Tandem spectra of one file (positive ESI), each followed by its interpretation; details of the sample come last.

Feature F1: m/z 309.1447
1) 309.145 | 100 precursor
2) 291.097 | 34
3) 291.134 | 30 C15H19N2O4+ loss of H2O
4) 246.113 | 11 C14H16NO3+ loss of CH5NO2
5) 264.123 | 10 C14H18NO4+ loss of CH3NO
6) 221.130 | 10
7) 273.120 | 9
8) 292.118 | 8 C15H18NO5+ loss of NH3
9) 263.139 | 7 C14H19N2O3+ loss of CH2O2
10) 145.101 | 7 C11H13+
11) 189.090 | 6 C12H13O2+
12) 247.145 | 6
13) 173.096 | 6
14) 245.084 | 6
15) 217.085 | 6
16) 245.089 | 6
17) 203.106 | 5 C13H15O2+
18) 124.076 | 5 C7H10NO+
Annotation: Tentative composition C15H21N2O5+. (p = 0.72). It comes off at 3.3 min.

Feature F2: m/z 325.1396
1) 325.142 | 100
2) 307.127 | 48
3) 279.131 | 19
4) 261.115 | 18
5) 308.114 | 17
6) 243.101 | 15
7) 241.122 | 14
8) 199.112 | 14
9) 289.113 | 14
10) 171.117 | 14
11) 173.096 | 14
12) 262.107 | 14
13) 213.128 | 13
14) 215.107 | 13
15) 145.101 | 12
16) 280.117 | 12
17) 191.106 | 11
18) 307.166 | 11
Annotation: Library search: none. No confident formula. Losses from the precursor: NH3 to 308.114. By mass alone: 171.117 C13H15+, 145.101 C11H13+. It comes off at 3.3 min.

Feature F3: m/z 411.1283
1) 411.130 | 100 precursor
2) 393.116 | 92
3) 347.115 | 70
4) 329.103 | 65 C18H17O6+ loss of CH6O4
5) 375.105 | 53
6) 393.165 | 41
7) 255.102 | 41 C16H15O3+
8) 227.107 | 39 C15H15O2+
9) 365.122 | 39
10) 375.153 | 39
11) 329.140 | 38
12) 301.108 | 37 C17H17O5+
13) 319.121 | 36
14) 287.092 | 36 C16H15O5+
15) 243.101 | 33 C15H15O3+
16) 259.095 | 33
17) 241.123 | 32 C16H17O2+
18) 273.110 | 32
Annotation: Ion C19H23O10+, likely [M+H]+ of C19H22O10; structure open. (p = 0.86). It comes off at 3.3 min.

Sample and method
Source given for the study: environmental samples
Acquired on: Q Exactive
Study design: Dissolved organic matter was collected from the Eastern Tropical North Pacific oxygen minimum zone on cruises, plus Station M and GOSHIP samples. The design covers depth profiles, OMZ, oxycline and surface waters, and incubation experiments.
Extract: solid phase extraction (PPL), methanol
Material: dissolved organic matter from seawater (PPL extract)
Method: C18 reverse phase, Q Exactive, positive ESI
Data set: Lab ETNP 2017 and 2018
Tags: DOM, marine metabolomes
